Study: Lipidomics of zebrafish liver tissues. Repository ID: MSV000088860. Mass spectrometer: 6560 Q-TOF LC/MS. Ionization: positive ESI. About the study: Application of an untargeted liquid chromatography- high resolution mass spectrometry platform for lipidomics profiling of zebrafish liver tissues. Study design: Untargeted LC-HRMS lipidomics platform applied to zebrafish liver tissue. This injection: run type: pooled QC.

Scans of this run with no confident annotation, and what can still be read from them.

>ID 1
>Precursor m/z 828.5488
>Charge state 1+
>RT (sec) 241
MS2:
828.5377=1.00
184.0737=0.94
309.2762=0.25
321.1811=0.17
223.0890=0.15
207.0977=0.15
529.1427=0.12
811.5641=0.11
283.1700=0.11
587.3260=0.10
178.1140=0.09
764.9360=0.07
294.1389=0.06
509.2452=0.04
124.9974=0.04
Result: Ion formula probably C44H79NO11P+. (p = 0.62).
Peaks: m/z 184.0737 C5H15NO4P+; m/z 283.1700 C19H23O2+; m/z 321.1811 C15H30O5P+; m/z 828.5377 C44H79NO11P+ (precursor)
Candidates for C44H78NO11P [M+H]+, with the chance of each: CCCCCC=CCC1C(=CC2OC2CCCC(=O)OC(COC(=O)CCCCCCCCCCCCCCC)COP(=O)([O-])OCC[N+](C)(C)C)C(=O)CC1O, p=0.46; other, p=0.54

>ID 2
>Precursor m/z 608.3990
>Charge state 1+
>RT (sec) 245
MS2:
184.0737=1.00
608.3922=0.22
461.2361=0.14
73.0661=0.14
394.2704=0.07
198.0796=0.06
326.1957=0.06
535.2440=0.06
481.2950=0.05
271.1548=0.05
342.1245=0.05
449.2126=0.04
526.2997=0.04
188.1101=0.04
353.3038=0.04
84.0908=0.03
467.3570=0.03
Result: A weak lead: PC 22:1;O, C30H59NO9P, [M]+. (p = 0.53).
Peaks: m/z 184.0737 C5H15NO4P+; m/z 271.1548 C14H23O5+; m/z 326.1957 C17H28NO5+; m/z 394.2704 C19H41NO5P+; m/z 481.2950 C23H46O8P+; m/z 608.3922 C30H59NO9P+ (precursor)

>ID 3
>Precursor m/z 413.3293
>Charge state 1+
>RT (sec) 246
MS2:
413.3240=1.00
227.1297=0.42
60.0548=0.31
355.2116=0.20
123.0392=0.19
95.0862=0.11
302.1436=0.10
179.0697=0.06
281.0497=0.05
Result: Ion formula probably C22H46NaO5+. This ion alone may not settle the call.

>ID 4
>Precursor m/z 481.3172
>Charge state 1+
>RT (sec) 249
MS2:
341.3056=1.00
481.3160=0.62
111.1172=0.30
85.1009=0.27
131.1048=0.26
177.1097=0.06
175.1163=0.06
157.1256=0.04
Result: Small ions: 111.1172 C8H15+, 85.1009 C6H13+. Formula: undetermined. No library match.

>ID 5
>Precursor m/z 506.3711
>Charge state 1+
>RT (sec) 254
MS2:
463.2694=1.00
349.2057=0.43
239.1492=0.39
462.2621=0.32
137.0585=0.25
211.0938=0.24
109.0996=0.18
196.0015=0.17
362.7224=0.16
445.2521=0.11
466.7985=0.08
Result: Ion formula probably C24H53NNaO8+. This ion alone may not settle the call.

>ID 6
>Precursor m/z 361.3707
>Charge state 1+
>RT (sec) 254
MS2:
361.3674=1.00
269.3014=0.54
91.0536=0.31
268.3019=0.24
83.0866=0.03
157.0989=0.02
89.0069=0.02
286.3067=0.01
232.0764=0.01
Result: Ion formula probably C25H46N+. What was isolated is the M+1 isotope of that ion.

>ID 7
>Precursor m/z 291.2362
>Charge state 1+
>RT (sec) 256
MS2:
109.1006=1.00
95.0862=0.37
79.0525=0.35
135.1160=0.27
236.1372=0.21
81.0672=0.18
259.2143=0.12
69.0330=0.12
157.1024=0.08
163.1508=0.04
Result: Formula: undetermined. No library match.

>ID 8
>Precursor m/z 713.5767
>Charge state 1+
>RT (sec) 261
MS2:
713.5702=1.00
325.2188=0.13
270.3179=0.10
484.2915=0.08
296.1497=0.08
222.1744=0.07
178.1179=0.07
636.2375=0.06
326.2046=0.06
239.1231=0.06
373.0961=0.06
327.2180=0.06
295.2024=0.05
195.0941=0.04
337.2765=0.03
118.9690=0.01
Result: Ion formula probably C43H78NaO6+. This ion alone may not settle the call.
